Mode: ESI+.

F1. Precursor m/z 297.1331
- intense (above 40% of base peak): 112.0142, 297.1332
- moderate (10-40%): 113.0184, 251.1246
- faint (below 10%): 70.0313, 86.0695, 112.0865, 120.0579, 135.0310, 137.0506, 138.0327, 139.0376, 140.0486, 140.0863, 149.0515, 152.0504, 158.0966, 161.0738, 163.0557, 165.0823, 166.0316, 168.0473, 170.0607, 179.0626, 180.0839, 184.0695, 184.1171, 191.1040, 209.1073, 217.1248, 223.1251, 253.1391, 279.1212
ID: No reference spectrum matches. No confident formula. Low-mass fragments fit 158.0966 C11H12N+, 112.0865 C5H10N3+. RT = 2.5 min

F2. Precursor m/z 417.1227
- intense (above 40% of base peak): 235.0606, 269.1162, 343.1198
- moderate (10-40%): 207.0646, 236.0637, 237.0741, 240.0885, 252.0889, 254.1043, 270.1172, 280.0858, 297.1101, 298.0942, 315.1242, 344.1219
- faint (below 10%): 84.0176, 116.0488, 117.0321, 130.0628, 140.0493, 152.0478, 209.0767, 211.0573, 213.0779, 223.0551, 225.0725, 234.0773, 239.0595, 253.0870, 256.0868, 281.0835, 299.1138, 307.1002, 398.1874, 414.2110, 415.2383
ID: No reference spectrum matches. No confident formula. Losses from the precursor: C2H2O3 to 343.1198. Low-mass fragments fit 116.0488 C8H6N+. RT = 2.6 min

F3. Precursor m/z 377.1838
- intense (above 40% of base peak): 117.0313 [C6H6NaO+]
- moderate (10-40%): 85.0001, 99.0181 [C3H3N2O2+], 102.0294, 144.0813 [C10H10N+], 188.0515, 218.0859, 234.0981 [C10H15N2NaO3+•], 301.1080, 331.1204
- faint (below 10%): 91.0306, 98.9494, 112.0164, 116.0472 [C6H7NNa+], 118.0350, 120.0567, 126.0301, 132.0580, 141.1151, 142.0614, 144.0594, 152.0505, 153.0439, 156.0444 [C10H6NO+], 158.0619, 162.0664, 169.0796, 169.1151, 183.0731 [C6H12N2NaO3+], 184.0767 [C12H10NO+], 200.0719, 215.1234, 273.0946, 286.1427, 305.1482, 347.1185
ID: Best ion formula, uncertain: C21H26N2NaO3+. RT = 2.6 min.
Structure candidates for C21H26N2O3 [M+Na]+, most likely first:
- Yohimbine, COC(=O)C1C(O)CCC2CN3CCc4c([nH]c5ccccc45)C3CC21 (0.10)
- other (0.90)

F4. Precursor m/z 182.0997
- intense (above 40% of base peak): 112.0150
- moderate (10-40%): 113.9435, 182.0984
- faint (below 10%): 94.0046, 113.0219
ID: Best ion formula, uncertain: C10H16NS+. Much of the strong signal is not assigned to this ion. RT = 2.7 min

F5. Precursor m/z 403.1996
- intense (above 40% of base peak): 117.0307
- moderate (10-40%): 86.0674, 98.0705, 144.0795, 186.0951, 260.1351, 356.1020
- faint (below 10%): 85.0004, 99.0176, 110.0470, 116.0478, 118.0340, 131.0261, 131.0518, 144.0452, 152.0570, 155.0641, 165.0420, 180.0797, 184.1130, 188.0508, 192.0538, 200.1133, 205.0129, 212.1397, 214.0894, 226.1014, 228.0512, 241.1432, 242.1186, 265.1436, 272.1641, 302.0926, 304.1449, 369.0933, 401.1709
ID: Best ion formula, uncertain: C23H28N2NaO3+. RT = 2.7 min

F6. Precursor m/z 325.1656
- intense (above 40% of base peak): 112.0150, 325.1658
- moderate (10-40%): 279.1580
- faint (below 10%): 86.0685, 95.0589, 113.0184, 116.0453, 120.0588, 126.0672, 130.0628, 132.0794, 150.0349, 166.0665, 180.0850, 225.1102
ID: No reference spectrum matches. Candidate ion formulas, none certain: C17H25O6+ (45% of fragment height). Top candidate: [M+H]+ of C17H24O6. RT = 2.9 min

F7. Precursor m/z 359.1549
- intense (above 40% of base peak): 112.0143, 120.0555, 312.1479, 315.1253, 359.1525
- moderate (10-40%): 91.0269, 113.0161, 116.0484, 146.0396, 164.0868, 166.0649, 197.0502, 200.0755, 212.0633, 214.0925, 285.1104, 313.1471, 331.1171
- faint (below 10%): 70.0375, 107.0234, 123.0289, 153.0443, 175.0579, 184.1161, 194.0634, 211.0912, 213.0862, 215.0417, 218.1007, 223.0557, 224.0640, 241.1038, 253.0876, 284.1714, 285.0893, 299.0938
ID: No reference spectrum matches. No confident formula. Low-mass fragments fit 120.0555 C6H6N3+. RT = 2.9 min

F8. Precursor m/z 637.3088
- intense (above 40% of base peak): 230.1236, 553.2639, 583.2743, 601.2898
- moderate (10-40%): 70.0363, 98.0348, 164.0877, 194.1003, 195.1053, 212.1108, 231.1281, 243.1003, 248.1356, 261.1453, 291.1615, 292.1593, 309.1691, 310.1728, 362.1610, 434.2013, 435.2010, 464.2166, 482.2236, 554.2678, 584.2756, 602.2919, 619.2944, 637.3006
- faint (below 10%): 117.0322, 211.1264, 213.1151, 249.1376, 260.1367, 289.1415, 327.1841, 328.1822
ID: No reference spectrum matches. No confident formula. Losses from the precursor: H2O to 619.2944, 3 H2O to 583.2743. Low-mass fragments fit 98.0348 C3H4N3O+. RT = 3.0 min

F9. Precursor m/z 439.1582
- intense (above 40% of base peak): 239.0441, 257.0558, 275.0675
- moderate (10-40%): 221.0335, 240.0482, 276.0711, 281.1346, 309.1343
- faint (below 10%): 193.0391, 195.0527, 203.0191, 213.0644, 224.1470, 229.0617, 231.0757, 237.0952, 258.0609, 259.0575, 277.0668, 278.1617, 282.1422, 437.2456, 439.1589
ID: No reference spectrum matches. No confident formula. RT = 3.3 min

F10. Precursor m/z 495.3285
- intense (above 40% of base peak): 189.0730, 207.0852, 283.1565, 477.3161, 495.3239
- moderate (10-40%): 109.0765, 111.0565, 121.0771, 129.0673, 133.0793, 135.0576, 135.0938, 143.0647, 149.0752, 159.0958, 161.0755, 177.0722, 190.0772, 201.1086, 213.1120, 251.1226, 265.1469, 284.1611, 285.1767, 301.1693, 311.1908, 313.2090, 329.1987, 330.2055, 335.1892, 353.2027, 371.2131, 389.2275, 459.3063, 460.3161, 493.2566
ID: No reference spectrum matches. No confident formula. Losses from the precursor: H2O to 477.3161, 2 H2O to 459.3063. Low-mass fragments fit 109.0765 C6H9N2+. RT = 3.4 min

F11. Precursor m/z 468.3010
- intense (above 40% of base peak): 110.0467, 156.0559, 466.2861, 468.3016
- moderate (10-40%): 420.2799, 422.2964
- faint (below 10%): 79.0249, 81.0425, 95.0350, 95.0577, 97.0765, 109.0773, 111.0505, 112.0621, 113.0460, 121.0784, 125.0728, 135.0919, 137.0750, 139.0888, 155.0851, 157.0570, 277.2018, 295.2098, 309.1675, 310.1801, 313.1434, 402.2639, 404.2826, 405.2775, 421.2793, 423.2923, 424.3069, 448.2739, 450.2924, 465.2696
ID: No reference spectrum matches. Candidate ion formulas, none certain: C23H42N5O3S+ (79% of fragment height). Low-mass fragments fit 155.0851 C12H11+, 95.0350 C3H3N4+. RT = 3.4 min

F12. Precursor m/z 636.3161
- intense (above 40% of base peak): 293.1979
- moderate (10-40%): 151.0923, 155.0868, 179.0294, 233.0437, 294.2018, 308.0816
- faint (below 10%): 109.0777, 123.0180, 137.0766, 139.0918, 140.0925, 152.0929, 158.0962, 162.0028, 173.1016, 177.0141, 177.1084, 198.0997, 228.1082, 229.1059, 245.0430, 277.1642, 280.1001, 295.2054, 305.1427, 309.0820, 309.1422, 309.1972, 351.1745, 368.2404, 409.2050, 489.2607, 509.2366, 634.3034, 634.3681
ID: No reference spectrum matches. No confident formula. Low-mass fragments fit 158.0962 C11H12N+, 140.0925 C5H10N5+, 123.0180 C5H3N2O2+. RT = 3.5 min

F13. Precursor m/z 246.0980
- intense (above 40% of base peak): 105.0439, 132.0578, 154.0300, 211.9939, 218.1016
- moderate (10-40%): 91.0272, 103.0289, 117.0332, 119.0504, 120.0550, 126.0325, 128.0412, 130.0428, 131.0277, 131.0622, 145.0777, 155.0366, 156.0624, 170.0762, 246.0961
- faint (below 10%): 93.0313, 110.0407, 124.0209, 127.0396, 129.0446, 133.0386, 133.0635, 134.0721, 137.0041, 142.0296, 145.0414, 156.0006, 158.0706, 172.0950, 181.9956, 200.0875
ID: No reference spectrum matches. No confident formula. Losses from the precursor: CO to 218.1016. Low-mass fragments fit 158.0706 C9H8N3+, 129.0446 C8H5N2+, 127.0396 C6H7O3+, 120.0550 C6H6N3+, 105.0439 C6H5N2+. RT = 3.6 min

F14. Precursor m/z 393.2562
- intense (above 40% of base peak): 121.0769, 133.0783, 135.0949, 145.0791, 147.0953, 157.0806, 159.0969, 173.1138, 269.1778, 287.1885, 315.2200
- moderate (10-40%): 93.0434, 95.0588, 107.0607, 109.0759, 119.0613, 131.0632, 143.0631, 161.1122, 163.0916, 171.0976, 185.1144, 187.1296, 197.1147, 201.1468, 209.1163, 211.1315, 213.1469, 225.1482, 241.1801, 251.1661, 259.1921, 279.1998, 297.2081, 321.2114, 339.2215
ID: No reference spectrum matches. No confident formula. Low-mass fragments fit 109.0759 C6H9N2+, 107.0607 C6H7N2+. RT = 3.8 min

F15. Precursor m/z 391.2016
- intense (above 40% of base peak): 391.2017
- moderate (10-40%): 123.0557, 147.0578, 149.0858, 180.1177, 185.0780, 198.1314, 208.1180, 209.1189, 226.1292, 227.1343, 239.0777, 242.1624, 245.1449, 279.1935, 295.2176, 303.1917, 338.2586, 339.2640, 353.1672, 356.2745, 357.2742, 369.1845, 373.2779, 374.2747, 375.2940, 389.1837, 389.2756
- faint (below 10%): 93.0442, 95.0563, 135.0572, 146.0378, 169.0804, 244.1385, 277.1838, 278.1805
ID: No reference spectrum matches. No confident formula. Low-mass fragments fit 123.0557 C6H7N2O+, 93.0442 C5H5N2+. RT = 4.0 min

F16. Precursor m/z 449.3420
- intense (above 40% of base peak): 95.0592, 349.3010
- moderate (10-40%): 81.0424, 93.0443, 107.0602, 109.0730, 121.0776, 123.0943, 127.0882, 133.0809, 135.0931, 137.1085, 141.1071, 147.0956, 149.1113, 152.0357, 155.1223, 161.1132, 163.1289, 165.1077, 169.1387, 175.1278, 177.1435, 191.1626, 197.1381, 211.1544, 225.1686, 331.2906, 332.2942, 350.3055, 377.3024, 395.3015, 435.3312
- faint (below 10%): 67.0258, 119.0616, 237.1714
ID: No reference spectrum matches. No confident formula. Low-mass fragments fit 107.0602 C6H7N2+, 93.0443 C5H5N2+. RT = 4.1 min

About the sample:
Source: Auricula americana
MS platform: impact HD
Extract: methanol
Setting: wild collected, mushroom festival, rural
Material: mushroom fruiting body tissue
Dataset: Mount Pisgah Mushrooms 2019 Samples
